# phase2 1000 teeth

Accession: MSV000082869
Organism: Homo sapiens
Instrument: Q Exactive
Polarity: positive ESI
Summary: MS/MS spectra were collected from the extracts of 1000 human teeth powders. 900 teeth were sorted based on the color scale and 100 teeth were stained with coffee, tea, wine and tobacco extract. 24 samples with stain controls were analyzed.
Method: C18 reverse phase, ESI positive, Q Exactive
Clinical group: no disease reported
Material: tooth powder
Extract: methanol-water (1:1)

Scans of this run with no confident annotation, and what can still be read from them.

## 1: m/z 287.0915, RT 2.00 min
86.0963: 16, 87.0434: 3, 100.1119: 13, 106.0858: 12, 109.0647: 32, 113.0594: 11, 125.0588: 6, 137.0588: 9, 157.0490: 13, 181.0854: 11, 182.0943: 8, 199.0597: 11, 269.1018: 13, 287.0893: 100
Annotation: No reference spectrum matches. No formula scored well. Low-mass fragments fit 113.0594 C6H9O2+, 109.0647 C7H9O+, 106.0858 C4H12NO2+, 100.1119 C6H14N+, 87.0434 C4H7O2+, 86.0963 C5H12N+. Commonly read as 86.0963 (leucine or isoleucine immonium), though other structures fit.

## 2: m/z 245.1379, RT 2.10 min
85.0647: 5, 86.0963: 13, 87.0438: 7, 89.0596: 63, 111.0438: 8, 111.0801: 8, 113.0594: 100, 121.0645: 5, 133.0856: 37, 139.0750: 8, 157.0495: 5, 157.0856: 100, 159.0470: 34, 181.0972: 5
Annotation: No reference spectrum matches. No formula scored well. Low-mass fragments fit 157.0856 C8H13O3+, 133.0856 C6H13O3+, 113.0594 C6H9O2+, 111.0801 C7H11O+, 111.0438 C6H7O2+, 89.0596 C4H9O2+, 87.0438 C4H7O2+, 86.0963 C5H12N+. Commonly read as 133.0856 (polyethylene glycol unit), 89.0596 (polyethylene glycol unit), though other structures fit.

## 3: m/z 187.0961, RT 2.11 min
81.0699: 33 [C6H9+], 85.0648: 20 [C5H9O+], 88.0215: 19, 95.0853: 61 [C7H11+ loss of C2H4O4], 99.0803: 61 [C6H11O+ loss of C3H4O3], 113.0594: 100 [C6H9O2+ loss of C3H6O2], 113.0958: 48 [C7H13O+ loss of C2H2O3], 115.0751: 50 [C6H11O2+ loss of C3H4O2], 123.0802: 40 [C8H11O+ loss of CH2O2 + H2O], 123.1165: 34, 127.0751: 86 [C7H11O2+ loss of C2H4O2], 141.0907: 27 [C8H13O2+ loss of CH2O2], 169.1219: 76, 187.0969: 50 [precursor]
Annotation: C9H15O4+; most likely C9H14O4 as [M+H]+. No structure assigned.

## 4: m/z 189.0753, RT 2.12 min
87.0440: 9 [C4H7O2+], 103.0387: 60 [C4H7O3+ loss of C4H6O2], 113.0594: 100 [C6H9O2+ loss of C2H4O3], 165.0211: 26
Annotation: C8H13O5+; most likely C8H12O5 as [M+H]+. No structure assigned.
Chance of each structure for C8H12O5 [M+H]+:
  14% hexahydrofuro[2,3-b]furan-3-yl glycolate, O=C(CO)OC1COC2OCCC12
  7% 2-methoxycarbonyloxyethyl 2-methylprop-2-enoate, C=C(C)C(=O)OCCOC(=O)OC
  5% 2-methoxycarbonyloxyethyl (E)-but-2-enoate, CC=CC(=O)OCCOC(=O)OC
  74% something else

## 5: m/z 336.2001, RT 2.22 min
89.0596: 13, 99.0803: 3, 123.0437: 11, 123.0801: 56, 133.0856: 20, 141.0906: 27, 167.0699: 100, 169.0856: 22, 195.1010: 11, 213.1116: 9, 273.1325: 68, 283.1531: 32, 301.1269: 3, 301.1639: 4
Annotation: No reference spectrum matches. Formula candidates: C15H30NO7+ 0.66. Top candidate: [M+NH4]+ of C15H26O7. Assuming C15H30NO7+: fragment formulas: 283.1531 C15H23O5+, 273.1325 C13H21O6+, 169.0856 C9H13O3+, 167.0699 C9H11O3+, 141.0906 C8H13O2+, 133.0856 C6H13O3+, 123.0801 C8H11O+, 123.0437 C7H7O2+, 89.0596 C4H9O2+.

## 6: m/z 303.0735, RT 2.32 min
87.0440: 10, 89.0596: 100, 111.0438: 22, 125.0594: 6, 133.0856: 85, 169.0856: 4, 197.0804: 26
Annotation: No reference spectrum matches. Formula candidates: C12H16ClN2O5+ 0.14. Low-mass fragments fit 133.0856 C6H13O3+, 125.0594 C7H9O2+, 111.0438 C6H7O2+, 89.0596 C4H9O2+, 87.0440 C4H7O2+. Commonly read as 133.0856 (polyethylene glycol unit), 89.0596 (polyethylene glycol unit), though other structures fit.

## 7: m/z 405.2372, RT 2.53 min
86.0962: 4 [C5H12N+], 113.0594: 57 [C6H9O2+], 191.1058: 4 [C12H15O2+], 194.1171: 100 [C11H16NO2+], 281.1379: 4, 319.2007: 21 [C18H27N2O3+ loss of C4H6O2], 405.2417: 25 [precursor]
Annotation: Best ion formula, uncertain: C22H33N2O5+.

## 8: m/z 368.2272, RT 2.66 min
83.0854: 6 [C6H11+], 89.0596: 11 [C4H9O2+], 111.0802: 4 [C7H11O+], 113.0594: 100 [C6H9O2+], 129.0906: 20 [C7H13O2+], 133.0856: 14 [C6H13O3+], 157.0858: 4 [C8H13O3+], 173.1169: 6 [C9H17O3+], 201.1116: 44 [C10H17O4+], 213.1118: 7, 245.1382: 13, 289.1637: 17 [C14H25O6+ loss of C2H9NO2], 319.1741: 4, 333.1896: 10 [C16H29O7+ loss of H2O + NH3]
Annotation: C16H34NO8+; most likely C16H30O8 as [M+NH4]+. No structure assigned. A better scan would help confirm this.
Chance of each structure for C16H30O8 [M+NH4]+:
  39% O=C(O)CCCCCCC(=O)OCCOCCOCCOCCO
  4% O=C(CCCCCCC(=O)OCCOCCO)OCCOCCO (in silico)
  57% something else

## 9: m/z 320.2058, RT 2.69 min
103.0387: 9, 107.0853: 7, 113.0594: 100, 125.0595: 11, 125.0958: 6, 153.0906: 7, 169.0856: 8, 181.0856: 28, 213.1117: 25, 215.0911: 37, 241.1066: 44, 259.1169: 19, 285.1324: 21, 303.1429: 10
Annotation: Best ion formula, uncertain: C15H30NO6+. This ion alone may not settle the call. Much of the strong signal is not assigned to this ion.

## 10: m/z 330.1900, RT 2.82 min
89.0596: 42 [C4H9O2+], 101.0595: 8 [C5H9O2+], 107.0489: 7 [C7H7O+], 117.0696: 4, 133.0856: 37 [C6H13O3+], 135.0800: 7 [C9H11O+], 145.0645: 8 [C10H9O+], 151.0962: 100 [C6H15O4+], 189.0905: 32, 207.1012: 34, 313.1633: 6 [C16H25O6+ loss of NH3]
Annotation: Best ion formula, uncertain: C16H28NO6+.

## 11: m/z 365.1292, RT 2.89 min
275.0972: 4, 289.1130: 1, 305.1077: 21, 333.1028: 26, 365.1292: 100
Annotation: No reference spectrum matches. Formula candidates: C22H22O3P+ 0.19; C18H19F2N2O4+ 0.08. Neutral losses: CH4O to 333.1028, C2H4O2 to 305.1077.

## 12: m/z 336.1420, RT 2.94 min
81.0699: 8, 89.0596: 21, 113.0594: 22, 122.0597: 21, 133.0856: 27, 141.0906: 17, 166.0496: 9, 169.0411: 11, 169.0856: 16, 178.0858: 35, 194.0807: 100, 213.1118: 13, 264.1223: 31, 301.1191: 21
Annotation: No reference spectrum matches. Formula candidates: C17H22NO6+ 0.78. Top candidate: [M+H]+ of C17H21NO6. Assuming C17H22NO6+: assigned ions: 264.1223 C14H18NO4+, 213.1118 C11H17O4+, 194.0807 C10H12NO3+, 178.0858 C10H12NO2+, 169.0856 C9H13O3+, 166.0496 C8H8NO3+, 141.0906 C8H13O2+, 133.0856 C6H13O3+, 122.0597 C7H8NO+, 113.0594 C6H9O2+, 89.0596 C4H9O2+, 81.0699 C6H9+.

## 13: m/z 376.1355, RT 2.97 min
83.0491: 8 [C5H7O+], 89.0596: 24 [C4H9O2+], 113.0594: 93 [C6H9O2+], 133.0856: 29 [C6H13O3+], 135.0801: 15 [C9H11O+], 153.0908: 10 [C9H13O2+], 155.0311: 12 [C5H8NaO4+], 163.0751: 18 [C10H11O2+], 225.1118: 56 [C12H17O4+], 253.1064: 97 [C13H17O5+], 313.1637: 18, 341.1588: 27, 359.1696: 11, 376.1359: 100 [precursor]
Annotation: C17H23NNaO7+; most likely C17H23NO7 as [M+Na]+. No structure assigned. This ion alone may not settle the call.

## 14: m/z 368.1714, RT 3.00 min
99.0439: 9 [C5H7O2+], 113.0594: 100 [C6H9O2+], 114.0673: 4, 117.0544: 5 [C5H9O3+], 136.0753: 4 [C8H10NO+], 150.0546: 4 [C8H8NO2+], 178.0859: 58 [C10H12NO2+], 208.0964: 30 [C11H14NO3+], 236.1277: 18 [C13H18NO3+], 246.1120: 5 [C14H16NO3+], 278.1379: 28, 280.1171: 11, 326.1588: 5, 351.1467: 6 [C18H24ClN2O3+ loss of NH3]
Annotation: C18H27ClN3O3+; most likely C18H26ClN3O3 as [M+H]+. No structure assigned. A better scan would help confirm this.

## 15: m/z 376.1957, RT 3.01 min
89.0596: 9 [C4H9O2+], 107.0853: 6 [C8H11+], 113.0594: 46 [C6H9O2+], 133.0856: 11 [C6H13O3+], 135.0801: 10 [C9H11O+], 163.0750: 6 [C10H11O2+], 179.1062: 7 [C11H15O2+], 181.0857: 4 [C10H13O3+], 181.1220: 4, 209.0803: 4, 225.1118: 38 [C12H17O4+], 253.1064: 100, 341.1590: 21 [C17H25O7+ loss of H2O + NH3], 359.1690: 6 [C17H27O8+ loss of NH3]
Annotation: C17H30NO8+; most likely C17H26O8 as [M+NH4]+. No structure assigned.

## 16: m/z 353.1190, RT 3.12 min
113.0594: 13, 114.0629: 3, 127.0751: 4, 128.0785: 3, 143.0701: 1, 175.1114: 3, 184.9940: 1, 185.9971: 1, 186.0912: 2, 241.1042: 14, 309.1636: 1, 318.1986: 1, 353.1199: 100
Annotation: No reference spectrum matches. No formula scored well. Low-mass fragments fit 143.0701 C7H11O3+, 127.0751 C7H11O2+, 113.0594 C6H9O2+.

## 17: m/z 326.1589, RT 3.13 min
84.0807: 15 [C5H10N+], 85.0840: 5, 86.0963: 100 [C5H12N+], 87.0995: 32, 91.0540: 56 [C7H7+], 92.0573: 26, 233.1643: 20, 234.1676: 39
Annotation: C16H24NO6+; most likely C16H23NO6 as [M+H]+. No structure assigned. Class: Benzene and substituted derivatives. A better scan would help confirm this.

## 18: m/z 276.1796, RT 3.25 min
81.0700: 20 [C6H9+], 89.0596: 47 [C4H9O2+], 109.0646: 39 [C7H9O+], 113.0595: 63 [C6H9O2+], 129.0542: 8 [C6H9O3+], 133.0857: 58 [C6H13O3+], 153.0907: 100
Annotation: C13H26NO5+; most likely C13H22O5 as [M+NH4]+. No structure assigned.

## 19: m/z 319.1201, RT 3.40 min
89.0597: 8 [C4H9O2+], 91.0540: 7 [C7H7+], 113.0417: 100 [C6H9S+], 113.0592: 18 [C6H9O2+], 129.0903: 4 [C7H13O2+], 133.0856: 10 [C6H13O3+], 151.0962: 22 [C6H15O4+], 153.0522: 8, 185.0624: 11 [C9H13O2S+], 189.0881: 57, 204.9301: 3, 291.1250: 32 [C13H23O5S+ loss of CO], 319.1212: 23 [precursor]
Annotation: Best ion formula, uncertain: C14H23O6S+. This ion alone may not settle the call.

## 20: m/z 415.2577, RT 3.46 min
113.0594: 100 [C6H9O2+], 114.0628: 32, 126.0911: 7 [C7H12NO+], 135.0801: 54 [C9H11O+], 143.1176: 54 [C7H15N2O+], 163.0751: 7 [C10H11O2+], 187.1433: 7 [C9H19N2O2+], 248.1357: 9, 281.1850: 15 [C15H25N2O3+], 292.1606: 9, 303.0920: 7, 303.9677: 12, 329.1927: 36, 397.0024: 22
Annotation: Best ion formula, uncertain: C24H35N2O4+.

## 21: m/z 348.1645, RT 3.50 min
81.0698: 10 [C6H9+], 93.0697: 7 [C7H9+], 109.1009: 9 [C8H13+], 113.0594: 100 [C6H9O2+], 135.1164: 7 [C10H15+], 149.1322: 13 [C11H17+], 155.1062: 8 [C9H15O2+], 157.0494: 8 [C7H9O4+], 157.0856: 21 [C8H13O3+], 173.1169: 19 [C9H17O3+], 189.1116: 7 [C9H17O4+], 195.1374: 28 [C12H19O2+], 213.1480: 12 [C12H21O3+], 277.2153: 16
Annotation: Best ion formula, uncertain: C15H26NO8+.

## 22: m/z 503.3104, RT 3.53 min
88.0392: 9 [C3H6NO2+], 100.1120: 10 [C6H14N+], 107.0491: 4 [C7H7O+], 113.0595: 14 [C6H9O2+], 135.0801: 43 [C9H11O+], 143.1176: 38 [C7H15N2O+], 170.1172: 9 [C9H16NO2+], 179.1061: 22 [C11H15O2+], 183.1486: 5 [C10H19N2O+], 187.1438: 14 [C9H19N2O2+], 219.1739: 18 [C15H23O+], 223.1325: 12 [C13H19O3+], 285.1907: 6, 503.3084: 100 [precursor]
Annotation: C28H43N2O6+; most likely C28H42N2O6 as [M+H]+. No structure assigned. Class: Benzene and substituted derivatives.
Chance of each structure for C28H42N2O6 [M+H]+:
  17% CC(C)(c1ccc(OCCOCCO)cc1)c1ccc(OCCOC(=O)NCCCCCCN)cc1 (in silico)
  83% something else

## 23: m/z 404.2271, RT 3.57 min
89.0596: 12 [C4H9O2+], 113.0595: 100 [C6H9O2+], 123.0802: 31 [C8H11O+], 133.0857: 13 [C6H13O3+], 141.0907: 20 [C8H13O2+], 163.1115: 9 [C11H15O+], 169.0856: 16 [C9H13O3+], 191.1062: 28 [C12H15O2+], 213.1116: 7 [C11H17O4+], 219.1019: 8 [C13H15O3+], 237.1118: 8, 281.1376: 16, 369.1898: 22 [C19H29O7+ loss of H2O + NH3], 387.2001: 11 [C19H31O8+ loss of NH3]
Annotation: C19H34NO8+; most likely C19H30O8 as [M+NH4]+. No structure assigned.

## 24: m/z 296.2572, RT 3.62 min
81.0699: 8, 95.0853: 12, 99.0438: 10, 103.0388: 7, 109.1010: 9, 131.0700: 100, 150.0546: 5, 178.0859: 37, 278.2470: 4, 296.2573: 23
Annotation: Best ion formula, uncertain: C18H34NO2+. Much of the strong signal is not assigned to this ion.

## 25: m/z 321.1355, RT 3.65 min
81.0698: 4, 89.0595: 20 [C4H9O2+], 101.0417: 4, 103.0573: 5 [C5H11S+], 113.0594: 87 [C6H9O2+], 115.0573: 15 [C6H11S+], 119.0158: 17 [C4H7O2S+], 129.0365: 9 [C6H9OS+], 133.0855: 7 [C6H13O3+], 143.0522: 26 [C7H11OS+], 147.0470: 100 [C6H11O2S+], 207.0680: 4, 235.0992: 9 [C10H19O4S+ loss of C4H6O2], 321.1355: 10 [precursor]
Annotation: Best ion formula, uncertain: C14H25O6S+.

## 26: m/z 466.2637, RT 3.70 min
89.0595: 7 [C4H9O2+], 113.0595: 100 [C6H9O2+], 115.0751: 17 [C6H11O2+], 143.0700: 14 [C7H11O3+], 231.1223: 15 [C11H19O5+], 275.1487: 6 [C13H23O6+]
Annotation: C21H40NO10+; most likely C21H36O10 as [M+NH4]+. No structure assigned. Class: Carboxylic acids and derivatives.

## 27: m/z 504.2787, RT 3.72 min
92.0259: 13 [C6H4O+•], 113.0594: 100 [C6H9O2+], 177.1270: 3, 205.1219: 10 [C13H17O2+], 219.1740: 6 [C15H23O+], 277.1426: 32 [C16H21O4+]
Annotation: Best ion formula, uncertain: C24H42NO10+.

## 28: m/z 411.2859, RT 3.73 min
83.0855: 18 [C6H11+], 97.1010: 6 [C7H13+], 98.9839: 100 [H4O4P+], 113.0594: 4, 255.1349: 15 [C10H24O5P+], 411.2853: 7 [precursor]
Annotation: Best ion formula, uncertain: C20H44O6P+. Class: Organic phosphoric acids and derivatives.
Chance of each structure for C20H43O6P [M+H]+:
  26% bis[2-(2-ethylhexoxy)ethyl] hydrogen phosphate, CCCCC(CC)COCCOP(=O)(O)OCCOCC(CC)CCCC
  9% 1-(2-hexadecan-4-yloxyethoxy)ethyl dihydrogen phosphate, CCCCCCCCCCCCC(CCC)OCCOC(C)OP(=O)(O)O
  7% 2-(2-hexadecan-4-yloxyethoxy)ethyl dihydrogen phosphate, CCCCCCCCCCCCC(CCC)OCCOCCOP(=O)(O)O
  6% CCC(CCO)CC(CC)CCOCCCCC(CC)(CC)OP(=O)(O)O
  5% 1-(2-hexadecoxyethoxy)ethyl dihydrogen phosphate, CCCCCCCCCCCCCCCCOCCOC(C)OP(=O)(O)O
  47% something else

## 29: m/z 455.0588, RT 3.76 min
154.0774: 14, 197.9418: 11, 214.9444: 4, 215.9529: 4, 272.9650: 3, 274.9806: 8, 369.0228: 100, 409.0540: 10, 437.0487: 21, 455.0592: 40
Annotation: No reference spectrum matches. Formula candidates: C22H20BrN2O4+ 0.31. Neutral losses: H2O to 437.0487.
